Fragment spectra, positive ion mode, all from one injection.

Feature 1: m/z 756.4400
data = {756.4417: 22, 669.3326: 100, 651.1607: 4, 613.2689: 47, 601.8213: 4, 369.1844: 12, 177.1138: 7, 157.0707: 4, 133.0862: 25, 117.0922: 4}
Ranked ion formulas (unconfirmed): C35H66NO16+ (74% of fragment height). RT 487 s.

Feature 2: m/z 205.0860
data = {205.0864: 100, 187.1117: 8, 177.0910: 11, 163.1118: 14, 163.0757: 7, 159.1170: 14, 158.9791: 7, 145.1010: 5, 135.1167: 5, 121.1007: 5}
Best ion formula, uncertain: C12H13O3+. RT 537 s.

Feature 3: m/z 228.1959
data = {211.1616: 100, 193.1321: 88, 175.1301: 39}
Best ion formula, uncertain: C13H26NO2+. This scan alone may not settle the call. Some main peaks are unassigned, so the spectrum may be mixed. RT 583 s.

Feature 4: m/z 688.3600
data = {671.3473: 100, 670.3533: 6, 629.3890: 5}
Ranked ion formulas (unconfirmed): C30H59NO14P+ (75% of fragment height). RT 491 s.

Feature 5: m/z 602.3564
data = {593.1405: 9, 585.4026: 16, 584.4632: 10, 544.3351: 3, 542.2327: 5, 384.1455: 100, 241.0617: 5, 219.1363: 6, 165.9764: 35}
Likely Cn1c(=O)n(Cc2cc(C(C)(C)C)c(O)c(C(C)(C)C)c2)c(=O)n(Cc2cc(C(C)(C)C)c(O)c(C(C)(C)C)c2)c1=O (C34H49N3O5, [M+Na]+). This scan alone may not settle the call. RT 551 s.
Structure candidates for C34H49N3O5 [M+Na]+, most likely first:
- Cn1c(=O)n(Cc2cc(C(C)(C)C)c(O)c(C(C)(C)C)c2)c(=O)n(Cc2cc(C(C)(C)C)c(O)c(C(C)(C)C)c2)c1=O: 0.73
- other: 0.27

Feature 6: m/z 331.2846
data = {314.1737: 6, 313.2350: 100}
Best ion formula, uncertain: C19H39O4+. This scan alone may not settle the call. Some main peaks are unassigned, so the spectrum may be mixed. RT 578 s.

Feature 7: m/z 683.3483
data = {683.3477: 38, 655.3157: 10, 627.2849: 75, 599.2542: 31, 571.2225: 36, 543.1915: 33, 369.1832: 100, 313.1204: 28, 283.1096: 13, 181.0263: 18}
Best ion formula, uncertain: C35H57O9P2+. This ion alone may not settle the call. RT 564 s.
Assigned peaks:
- m/z 181.0263 C5H10O5P+
- m/z 543.1915 C25H37O9P2+ (C10H20 lost)
- m/z 571.2225 C27H41O9P2+ (C8H16 lost)
- m/z 599.2542 C29H45O9P2+ (C6H12 lost)
- m/z 627.2849 C31H49O9P2+ (C4H8 lost)
- m/z 655.3157 C33H53O9P2+ (C2H4 lost)
- m/z 683.3477 precursor

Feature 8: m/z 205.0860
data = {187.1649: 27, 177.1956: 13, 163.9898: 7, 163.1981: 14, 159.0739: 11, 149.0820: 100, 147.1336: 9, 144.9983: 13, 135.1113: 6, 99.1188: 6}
Best ion formula, uncertain: C12H13O3+. This scan alone may not settle the call. Some main peaks are unassigned, so the spectrum may be mixed. RT 587 s.

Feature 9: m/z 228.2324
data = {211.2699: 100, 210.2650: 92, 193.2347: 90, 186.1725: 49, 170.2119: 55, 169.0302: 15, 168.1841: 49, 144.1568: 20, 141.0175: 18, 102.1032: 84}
Best ion formula, uncertain: C14H30NO+. This scan alone may not settle the call. RT 563 s.

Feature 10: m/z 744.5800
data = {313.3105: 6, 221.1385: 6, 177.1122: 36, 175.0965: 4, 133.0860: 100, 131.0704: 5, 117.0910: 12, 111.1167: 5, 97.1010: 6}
Tentatively CCCCCCCCCCCCCCCCOCCOCCOCCOCCOCCOCCOCCOCCOCCOCCOCCO or a related isomer (C38H78O12, [M+NH4]+). RT 587 s.
Structure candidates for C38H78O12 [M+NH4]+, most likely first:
- CCCCCCCCCCCCCCCCOCCOCCOCCOCCOCCOCCOCCOCCOCCOCCOCCO: 0.62
- other: 0.38
Assigned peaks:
- m/z 97.1010 C7H13+
- m/z 111.1167 C8H15+
- m/z 117.0910 C6H13O2+
- m/z 131.0704 C6H11O3+
- m/z 133.0860 C6H13O3+
- m/z 177.1122 C8H17O4+
- m/z 221.1385 C10H21O5+
- m/z 313.3105 C20H41O2+

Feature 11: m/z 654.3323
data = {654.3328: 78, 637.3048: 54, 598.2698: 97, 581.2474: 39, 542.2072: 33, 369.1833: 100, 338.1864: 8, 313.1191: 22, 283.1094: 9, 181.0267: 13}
Best ion formula, uncertain: C33H54NO8P2+. This scan alone may not settle the call. RT 485 s.
Assigned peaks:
- m/z 181.0267 C5H10O5P+
- m/z 313.1191 C15H22O5P+
- m/z 338.1864 C18H29NO3P+
- m/z 369.1833 C19H30O5P+
- m/z 542.2072 C25H38NO8P2+ (C8H16 lost)
- m/z 581.2474 C29H43O8P2+ (C4H11N lost)
- m/z 598.2698 C29H46NO8P2+ (C4H8 lost)
- m/z 637.3048 C33H51O8P2+ (NH3 lost)
- m/z 654.3328 precursor

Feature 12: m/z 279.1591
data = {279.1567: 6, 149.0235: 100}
C16H23O4+; most likely C16H22O4 as [M+H]+. No structure assigned. RT 579 s.
Structure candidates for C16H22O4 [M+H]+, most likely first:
- Dibutyl phthalate, CCCCOC(=O)c1ccccc1C(=O)OCCCC: 0.30
- Diisobutyl phthalate, CC(C)COC(=O)c1ccccc1C(=O)OCC(C)C: 0.05
- Octyl hydrogen phthalate, CCCCCCCCOC(=O)c1ccccc1C(=O)O: 0.05
- other: 0.60
Assigned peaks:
- m/z 149.0235 C8H5O3+ (C8H18O lost)
- m/z 279.1567 precursor

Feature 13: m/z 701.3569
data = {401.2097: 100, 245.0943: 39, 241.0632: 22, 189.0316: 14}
Best ion formula, uncertain: C35H59O10P2+. RT 510 s.
Assigned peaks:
- m/z 189.0316 C7H10O4P+
- m/z 401.2097 C20H34O6P+

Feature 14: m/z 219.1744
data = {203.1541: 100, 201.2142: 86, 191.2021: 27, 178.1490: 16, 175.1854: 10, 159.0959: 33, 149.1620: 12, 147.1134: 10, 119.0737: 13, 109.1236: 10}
Best ion formula, uncertain: C15H23O+. This scan alone may not settle the call. Some main peaks are unassigned, so the spectrum may be mixed. RT 549 s.

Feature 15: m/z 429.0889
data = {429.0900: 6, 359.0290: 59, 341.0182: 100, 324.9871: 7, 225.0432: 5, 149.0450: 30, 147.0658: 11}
Reads as siloxane background ion. RT 563 s.

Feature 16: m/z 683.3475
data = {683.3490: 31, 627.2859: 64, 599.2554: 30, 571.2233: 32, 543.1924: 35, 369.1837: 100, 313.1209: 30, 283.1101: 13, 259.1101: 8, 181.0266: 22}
Best ion formula, uncertain: C35H57O9P2+. This ion alone may not settle the call. RT 509 s.
Assigned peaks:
- m/z 181.0266 C5H10O5P+
- m/z 543.1924 C25H37O9P2+ (C10H20 lost)
- m/z 571.2233 C27H41O9P2+ (C8H16 lost)
- m/z 599.2554 C29H45O9P2+ (C6H12 lost)
- m/z 627.2859 C31H49O9P2+ (C4H8 lost)
- m/z 683.3490 precursor

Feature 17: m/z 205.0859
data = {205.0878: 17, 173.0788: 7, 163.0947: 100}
Best ion formula, uncertain: C12H13O3+. This scan alone may not settle the call. Some main peaks are unassigned, so the spectrum may be mixed. RT 501 s.

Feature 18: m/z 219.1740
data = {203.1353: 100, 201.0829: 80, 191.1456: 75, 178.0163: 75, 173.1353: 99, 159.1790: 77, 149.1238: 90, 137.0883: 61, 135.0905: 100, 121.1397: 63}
Best ion formula, uncertain: C15H23O+. This scan alone may not settle the call. Some main peaks are unassigned, so the spectrum may be mixed. RT 495 s.

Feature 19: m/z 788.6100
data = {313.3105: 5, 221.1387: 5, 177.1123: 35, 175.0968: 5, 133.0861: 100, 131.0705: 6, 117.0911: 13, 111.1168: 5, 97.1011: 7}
Tentatively CCCCCCCCCCCCCCCCOCCOCCOCCOCCOCCOCCOCCOCCOCCOCCOCCOCCO or a related isomer (C40H82O13, [M+NH4]+). RT 575 s.
Structure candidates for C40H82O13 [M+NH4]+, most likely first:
- CCCCCCCCCCCCCCCCOCCOCCOCCOCCOCCOCCOCCOCCOCCOCCOCCOCCO: 0.58
- CCCCCCCCC(CCCCCC)COCCOCCOCCOCCOCCOCCOCCOCCOCCOCCOCCOCCO: 0.04
- other: 0.38
Assigned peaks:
- m/z 97.1011 C7H13+
- m/z 111.1168 C8H15+
- m/z 117.0911 C6H13O2+
- m/z 131.0705 C6H11O3+
- m/z 133.0861 C6H13O3+
- m/z 175.0968 C8H15O4+
- m/z 177.1123 C8H17O4+
- m/z 221.1387 C10H21O5+
- m/z 313.3105 C20H41O2+

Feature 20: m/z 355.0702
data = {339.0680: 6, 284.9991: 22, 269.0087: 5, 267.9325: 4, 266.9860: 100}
Reads as siloxane background ion. This scan alone may not settle the call. RT 521 s.

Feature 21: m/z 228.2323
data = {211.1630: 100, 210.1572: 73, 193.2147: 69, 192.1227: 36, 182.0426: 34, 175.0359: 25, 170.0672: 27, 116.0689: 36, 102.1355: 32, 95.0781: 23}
Best ion formula, uncertain: C14H30NO+. This scan alone may not settle the call. RT 529 s.

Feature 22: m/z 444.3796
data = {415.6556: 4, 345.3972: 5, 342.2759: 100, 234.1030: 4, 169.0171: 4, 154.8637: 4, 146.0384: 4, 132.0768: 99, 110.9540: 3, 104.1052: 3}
Ranked ion formulas (unconfirmed): C24H50N3O4+ (67% of fragment height). RT 579 s.

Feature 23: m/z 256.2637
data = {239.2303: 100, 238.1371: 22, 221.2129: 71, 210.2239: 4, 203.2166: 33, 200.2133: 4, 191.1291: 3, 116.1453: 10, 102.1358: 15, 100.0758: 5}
Best ion formula, uncertain: C16H34NO+. This scan alone may not settle the call. RT 575 s.

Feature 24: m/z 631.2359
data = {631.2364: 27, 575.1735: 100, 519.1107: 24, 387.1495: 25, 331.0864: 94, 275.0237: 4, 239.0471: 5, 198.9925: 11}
Precursor loses C4H8 to 575.1735. Ranked ion formulas (unconfirmed): C36H41O6P2+ (100% of fragment height). RT 562 s.

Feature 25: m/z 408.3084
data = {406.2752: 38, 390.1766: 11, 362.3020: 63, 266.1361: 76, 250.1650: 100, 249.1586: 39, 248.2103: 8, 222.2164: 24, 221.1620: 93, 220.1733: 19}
Best ion formula, uncertain: C22H43NNaO4+. This ion alone may not settle the call. RT 584 s.

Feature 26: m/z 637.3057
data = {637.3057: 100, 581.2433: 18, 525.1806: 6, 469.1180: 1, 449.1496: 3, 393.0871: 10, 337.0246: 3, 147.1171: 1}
Best ion formula, uncertain: C33H51O8P2+. RT 580 s.
Structure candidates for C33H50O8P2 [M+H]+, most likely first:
- CC(C)(C)c1ccc(OP2(=O)OCC3(CO2)COP(=O)(Oc2ccc(C(C)(C)C)cc2C(C)(C)C)OC3)c(C(C)(C)C)c1: 0.32
- other: 0.68
Assigned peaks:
- m/z 147.1171 C11H15+
- m/z 393.0871 C15H23O8P2+
- m/z 449.1496 C19H31O8P2+ (C14H20 lost)
- m/z 469.1180 C21H27O8P2+ (C12H24 lost)
- m/z 525.1806 C25H35O8P2+ (C8H16 lost)
- m/z 581.2433 C29H43O8P2+ (C4H8 lost)
- m/z 637.3057 precursor

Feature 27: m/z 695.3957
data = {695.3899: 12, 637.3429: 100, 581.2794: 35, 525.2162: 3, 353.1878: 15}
Ranked ion formulas (unconfirmed): C32H59N2O14+ (68% of fragment height). RT 552 s.

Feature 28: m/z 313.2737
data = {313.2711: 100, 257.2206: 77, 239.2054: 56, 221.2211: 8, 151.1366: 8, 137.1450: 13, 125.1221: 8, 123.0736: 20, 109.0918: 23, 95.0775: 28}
Best ion formula, uncertain: C19H37O3+. This scan alone may not settle the call. Some main peaks are unassigned, so the spectrum may be mixed. RT 574 s.

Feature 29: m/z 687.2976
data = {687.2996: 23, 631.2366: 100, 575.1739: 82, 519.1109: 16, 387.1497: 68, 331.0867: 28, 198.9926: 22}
Precursor loses C4H8 to 631.2366. Ranked ion formulas (unconfirmed): C29H52O16P+ (100% of fragment height). RT 557 s.

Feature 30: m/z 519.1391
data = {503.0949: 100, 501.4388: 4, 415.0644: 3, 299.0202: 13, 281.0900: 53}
Reads as siloxane background ion. This scan alone may not settle the call. RT 521 s.

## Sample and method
Source: Homo sapiens
Mass spectrometer: LTQ Velos ETD
Run details: clinical group: reference population (no known metabolic disease); material: cerebrospinal fluid; method: lipidomics LC-MS/MS positive mode
Dataset: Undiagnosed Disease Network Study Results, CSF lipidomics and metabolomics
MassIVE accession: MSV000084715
